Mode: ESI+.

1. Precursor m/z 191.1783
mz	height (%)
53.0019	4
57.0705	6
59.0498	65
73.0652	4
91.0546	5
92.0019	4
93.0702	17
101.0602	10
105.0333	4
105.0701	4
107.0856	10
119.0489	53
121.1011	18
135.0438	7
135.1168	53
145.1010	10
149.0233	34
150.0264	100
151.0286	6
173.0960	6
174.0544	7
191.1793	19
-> Tentative composition C14H23+. A better scan would help confirm this. Some main peaks are unassigned, so the spectrum may be mixed. It comes off at 9.0 min.

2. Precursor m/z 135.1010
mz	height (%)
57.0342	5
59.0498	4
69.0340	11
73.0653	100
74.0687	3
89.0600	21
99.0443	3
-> [M+H]+ of C6H14O3, probably 2-(2-Ethoxyethoxy)ethanol, CCOCCOCCO. Class: Organooxygen compounds. Confidence 0.80. It comes off at 8.9 min.
Peak formulas, by exact mass: 57.0342 C3H5O+ (C3H10O2 lost); 69.0340 C4H5O+ (C2H10O2 lost); 73.0653 C4H9O+ (piece *CCOCC); 89.0600 C4H9O2+ (C2H6O lost)
Chance of each structure for C6H14O3 [M+H]+: 2-(2-Ethoxyethoxy)ethanol, CCOCCOCCO, p=80%; not listed, p=20%

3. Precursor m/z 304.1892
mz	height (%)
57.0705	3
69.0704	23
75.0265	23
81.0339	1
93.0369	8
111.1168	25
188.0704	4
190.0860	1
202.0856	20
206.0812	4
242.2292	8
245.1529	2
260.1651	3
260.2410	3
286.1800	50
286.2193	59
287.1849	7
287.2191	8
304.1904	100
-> Composition C18H26NO3+; not identified further. A better scan would help confirm this. Confidence 0.91. It comes off at 9.1 min.
Peak formulas, by exact mass: 57.0705 C4H9+; 69.0704 C5H9+; 111.1168 C8H15+ (C10H11NO3 lost); 188.0704 C11H10NO2+ (C7H16O lost); 202.0856 C12H12NO2+ (C6H14O lost); 206.0812 C11H12NO3+ (C7H14 lost); 260.1651 C16H22NO2+ (C2H4O lost); 286.1800 C18H24NO2+ (H2O lost); 304.1904 C18H26NO3+ precursor

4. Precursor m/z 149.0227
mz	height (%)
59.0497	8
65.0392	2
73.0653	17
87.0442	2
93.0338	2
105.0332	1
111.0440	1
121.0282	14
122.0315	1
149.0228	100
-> Composition C8H5O3+; not identified further. It comes off at 8.9 min.

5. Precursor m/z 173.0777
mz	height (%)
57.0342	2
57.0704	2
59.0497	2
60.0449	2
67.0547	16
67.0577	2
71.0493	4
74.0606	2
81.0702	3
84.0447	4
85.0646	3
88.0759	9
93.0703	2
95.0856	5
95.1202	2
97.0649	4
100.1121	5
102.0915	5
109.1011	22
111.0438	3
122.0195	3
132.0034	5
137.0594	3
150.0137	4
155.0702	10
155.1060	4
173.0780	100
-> Tentative composition C6H14NaO4+. It comes off at 9.0 min.

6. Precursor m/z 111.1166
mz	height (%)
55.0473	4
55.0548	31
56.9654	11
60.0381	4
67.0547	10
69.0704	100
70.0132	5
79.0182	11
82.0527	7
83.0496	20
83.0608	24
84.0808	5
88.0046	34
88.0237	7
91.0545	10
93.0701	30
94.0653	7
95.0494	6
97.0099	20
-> Composition C8H15+; not identified further. It comes off at 9.1 min.

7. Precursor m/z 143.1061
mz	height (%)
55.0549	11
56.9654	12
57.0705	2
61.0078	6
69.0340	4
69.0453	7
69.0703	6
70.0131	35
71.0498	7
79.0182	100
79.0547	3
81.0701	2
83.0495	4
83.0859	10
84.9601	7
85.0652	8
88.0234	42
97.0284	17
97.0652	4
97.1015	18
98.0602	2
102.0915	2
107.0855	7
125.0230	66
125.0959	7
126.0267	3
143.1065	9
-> Likely formula C8H14O2 ([M+H]+, ion C8H15O2+). Some main peaks are unassigned, so the spectrum may be mixed. It comes off at 9.0 min.

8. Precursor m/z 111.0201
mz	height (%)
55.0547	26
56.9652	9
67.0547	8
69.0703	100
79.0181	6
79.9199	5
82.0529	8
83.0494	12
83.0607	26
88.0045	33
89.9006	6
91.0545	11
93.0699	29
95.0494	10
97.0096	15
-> Tentative composition C4H8KO+. Another ion of the same compound would help confirm this. It comes off at 9.0 min.

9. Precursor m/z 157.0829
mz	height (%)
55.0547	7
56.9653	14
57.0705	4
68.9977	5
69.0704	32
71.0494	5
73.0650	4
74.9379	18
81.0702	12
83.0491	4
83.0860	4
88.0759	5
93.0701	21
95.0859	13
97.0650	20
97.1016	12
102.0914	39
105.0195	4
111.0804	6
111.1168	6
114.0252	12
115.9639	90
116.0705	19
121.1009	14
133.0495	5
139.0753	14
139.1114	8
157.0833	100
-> Composition C6H14NaO3+; not identified further. Another ion of the same compound would help confirm this. Some main peaks are unassigned, so the spectrum may be mixed. It comes off at 9.0 min.

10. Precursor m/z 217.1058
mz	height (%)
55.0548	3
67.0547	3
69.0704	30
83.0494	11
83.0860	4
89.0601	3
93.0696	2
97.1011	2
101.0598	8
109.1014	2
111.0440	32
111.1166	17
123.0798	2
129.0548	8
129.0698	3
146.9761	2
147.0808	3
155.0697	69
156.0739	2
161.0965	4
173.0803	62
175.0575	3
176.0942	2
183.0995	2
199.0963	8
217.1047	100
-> Precursor loses H2O to 199.0963. Formula candidates: C10H17O5+, score 0.77. Assuming C10H17O5+: fragments: 199.0963 C10H15O4+, 173.0803 C8H13O4+, 155.0697 C8H11O3+, 129.0548 C6H9O3+, 111.1166 C8H15+, 111.0440 C6H7O2+, 101.0598 C5H9O2+, 89.0601 C4H9O2+, 83.0860 C6H11+, 83.0494 C5H7O+, 69.0704 C5H9+, 67.0547 C5H7+, 55.0548 C4H7+. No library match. It comes off at 9.1 min.

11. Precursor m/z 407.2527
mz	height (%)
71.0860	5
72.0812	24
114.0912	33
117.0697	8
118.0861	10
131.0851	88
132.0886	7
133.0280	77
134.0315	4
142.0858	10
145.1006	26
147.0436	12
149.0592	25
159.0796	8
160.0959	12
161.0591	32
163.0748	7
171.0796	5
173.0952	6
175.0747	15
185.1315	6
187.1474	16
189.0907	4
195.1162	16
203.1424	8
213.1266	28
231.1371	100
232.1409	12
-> Tentatively Purpuride D, CC(=O)NC(C(=O)OC1CCC(C)(C)C2C=CC3=C(COC3=O)C12C)C(C)C (C22H31NO5, [M+NH4]+). Confidence 0.67. It comes off at 8.9 min.
Peak formulas, by exact mass: 71.0860 C5H11+; 72.0812 C4H10N+; 114.0912 C6H12NO+; 117.0697 C9H9+; 118.0861 C5H12NO2+; 131.0851 C10H11+; 133.0280 C8H5O2+; 142.0858 C7H12NO2+; 145.1006 C11H13+; 147.0436 C9H7O2+; 149.0592 C9H9O2+; 159.0796 C11H11O+; 160.0959 C7H14NO3+; 161.0591 C10H9O2+; 163.0748 C10H11O2+; 171.0796 C12H11O+; 173.0952 C12H13O+; 175.0747 C11H11O2+; 185.1315 C14H17+; 187.1474 C14H19+; 195.1162 C15H15+; 203.1424 C14H19O+; 213.1266 C15H17O+ (C7H18N2O4 lost); 231.1371 C15H19O2+ (C7H16N2O3 lost)
Chance of each structure for C22H31NO5 [M+NH4]+: Purpuride D, CC(=O)NC(C(=O)OC1CCC(C)(C)C2C=CC3=C(COC3=O)C12C)C(C)C, p=67%; not listed, p=33%

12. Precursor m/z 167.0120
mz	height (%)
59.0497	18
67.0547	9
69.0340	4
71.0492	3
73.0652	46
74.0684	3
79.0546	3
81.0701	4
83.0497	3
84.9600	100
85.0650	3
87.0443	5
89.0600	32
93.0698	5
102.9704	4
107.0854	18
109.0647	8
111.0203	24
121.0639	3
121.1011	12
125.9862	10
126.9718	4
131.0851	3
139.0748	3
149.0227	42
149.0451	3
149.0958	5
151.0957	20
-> Small ions: 87.0443 C4H7O2+, 59.0497 C3H7O+. Formula: undetermined. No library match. It comes off at 9.0 min.

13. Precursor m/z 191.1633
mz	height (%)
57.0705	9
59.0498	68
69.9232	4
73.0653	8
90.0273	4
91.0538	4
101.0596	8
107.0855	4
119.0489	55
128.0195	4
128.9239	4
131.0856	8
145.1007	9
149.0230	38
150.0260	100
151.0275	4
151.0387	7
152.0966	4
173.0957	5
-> Tentative composition C10H23O3+. Some main peaks are unassigned, so the spectrum may be mixed. It comes off at 8.9 min.

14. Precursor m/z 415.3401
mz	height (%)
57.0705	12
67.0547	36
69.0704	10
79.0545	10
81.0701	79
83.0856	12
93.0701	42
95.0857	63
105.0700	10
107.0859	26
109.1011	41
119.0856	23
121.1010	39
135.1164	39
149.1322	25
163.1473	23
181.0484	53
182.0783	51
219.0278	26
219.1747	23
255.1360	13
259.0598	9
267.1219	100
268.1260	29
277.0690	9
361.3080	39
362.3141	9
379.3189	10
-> Likely formula C24H46O5 ([M+H]+, ion C24H47O5+). Confidence 0.78. It comes off at 8.8 min.
Peak formulas, by exact mass: 57.0705 C4H9+; 67.0547 C5H7+; 69.0704 C5H9+; 79.0545 C6H7+; 81.0701 C6H9+; 83.0856 C6H11+; 93.0701 C7H9+; 95.0857 C7H11+; 105.0700 C8H9+; 107.0859 C8H11+; 109.1011 C8H13+; 119.0856 C9H11+; 121.1010 C9H13+; 135.1164 C10H15+; 149.1322 C11H17+; 163.1473 C12H19+; 219.1747 C15H23O+ (C9H24O4 lost); 361.3080 C24H41O2+ (3 H2O lost); 379.3189 C24H43O3+ (2 H2O lost)

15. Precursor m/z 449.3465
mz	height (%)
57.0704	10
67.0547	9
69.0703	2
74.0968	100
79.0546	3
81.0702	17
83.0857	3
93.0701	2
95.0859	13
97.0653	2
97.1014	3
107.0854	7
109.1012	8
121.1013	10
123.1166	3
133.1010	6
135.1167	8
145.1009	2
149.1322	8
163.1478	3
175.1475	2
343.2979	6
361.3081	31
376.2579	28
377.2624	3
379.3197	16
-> Small ions: 149.1322 C11H17+, 135.1167 C10H15+, 133.1010 C10H13+, 121.1013 C9H13+, 109.1012 C8H13+, 107.0854 C8H11+, 95.0859 C7H11+, 81.0702 C6H9+, 74.0968 C4H12N+, 67.0547 C5H7+, 57.0704 C4H9+. Formula candidates: C25H45N4O3+, score 0.49. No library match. It comes off at 9.0 min.

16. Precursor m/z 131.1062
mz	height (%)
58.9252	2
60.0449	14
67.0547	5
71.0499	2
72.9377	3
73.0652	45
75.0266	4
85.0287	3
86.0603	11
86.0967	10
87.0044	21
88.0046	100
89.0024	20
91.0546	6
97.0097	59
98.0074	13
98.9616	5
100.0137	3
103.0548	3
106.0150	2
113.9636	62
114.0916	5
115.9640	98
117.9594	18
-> Small ions: 86.0967 C5H12N+, 86.0603 C4H8NO+, 73.0652 C4H9O+, 60.0449 C2H6NO+. Formula: undetermined. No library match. It comes off at 8.9 min.

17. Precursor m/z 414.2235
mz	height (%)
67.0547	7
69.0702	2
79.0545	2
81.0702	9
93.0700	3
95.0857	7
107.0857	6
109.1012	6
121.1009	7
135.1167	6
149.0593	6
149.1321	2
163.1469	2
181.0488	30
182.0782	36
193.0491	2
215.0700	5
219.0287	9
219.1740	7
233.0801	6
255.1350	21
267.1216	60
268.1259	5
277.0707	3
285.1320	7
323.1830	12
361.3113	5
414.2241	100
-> Tentative composition C22H33NNaO5+. Confidence 0.57. It comes off at 8.8 min.
Peak formulas, by exact mass: 67.0547 C5H7+; 81.0702 C6H9+; 93.0700 C7H9+; 95.0857 C7H11+; 107.0857 C8H11+; 109.1012 C8H13+; 121.1009 C9H13+; 135.1167 C10H15+; 149.0593 C9H9O2+; 181.0488 C9H9O4+; 182.0782 C7H13NNaO3+; 215.0700 C13H11O3+ (C9H22NNaO2 lost); 219.0287 C11H7O5+ (C11H26NNa lost); 219.1740 C15H23O+ (C7H10NNaO4 lost); 233.0801 C13H13O4+ (C9H20NNaO lost); 255.1350 C15H20NaO2+ (C7H13NO3 lost); 267.1216 C14H19O5+ (C8H14NNa lost); 285.1320 C15H20NNaO3+•; 323.1830 C16H28NaO5+ (C6H5N lost); 414.2241 C22H33NNaO5+ precursor
Chance of each structure for C22H33NO5 [M+Na]+: Purpuride, CC(=O)NC(C(=O)OC1CCC(C)(C)C2CCC3=C(COC3=O)C12C)C(C)C, p=20%; Berkedrimane A, CC(=O)NC(C(=O)OC1CCC(C)(C)C2CC=C3C(=O)OCC3C12C)C(C)C, p=11%; CC(=O)NC(C(=O)OC1CCC(C)(C)C2CCC3C(=O)OC=C3C12C)C(C)C (in silico), p=3%; not listed, p=66%

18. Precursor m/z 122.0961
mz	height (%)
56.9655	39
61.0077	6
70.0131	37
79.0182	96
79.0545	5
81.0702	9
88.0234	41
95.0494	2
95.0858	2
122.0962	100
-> Composition C8H12N+; not identified further. A better scan would help confirm this. Some main peaks are unassigned, so the spectrum may be mixed. It comes off at 8.9 min.

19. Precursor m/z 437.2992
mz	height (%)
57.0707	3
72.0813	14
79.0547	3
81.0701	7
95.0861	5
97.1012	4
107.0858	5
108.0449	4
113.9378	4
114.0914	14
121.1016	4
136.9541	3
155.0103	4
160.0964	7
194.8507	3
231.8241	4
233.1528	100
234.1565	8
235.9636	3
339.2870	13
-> Formula candidates: C24H41N2O5+, score 0.70. Assuming C24H41N2O5+: peaks explained: 233.1528 C15H21O2+, 160.0964 C7H14NO3+, 114.0914 C6H12NO+, 108.0449 C6H6NO+, 107.0858 C8H11+, 95.0861 C7H11+, 81.0701 C6H9+, 72.0813 C4H10N+. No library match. It comes off at 8.8 min.

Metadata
Organisms in the study include: Bacteria, Fungi
Acquired on: Q Exactive Plus
Preparation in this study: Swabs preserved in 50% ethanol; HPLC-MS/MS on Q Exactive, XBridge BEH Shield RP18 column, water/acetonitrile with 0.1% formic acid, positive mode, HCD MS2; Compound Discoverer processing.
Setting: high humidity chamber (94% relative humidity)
Material: building material coupon swab
Dataset: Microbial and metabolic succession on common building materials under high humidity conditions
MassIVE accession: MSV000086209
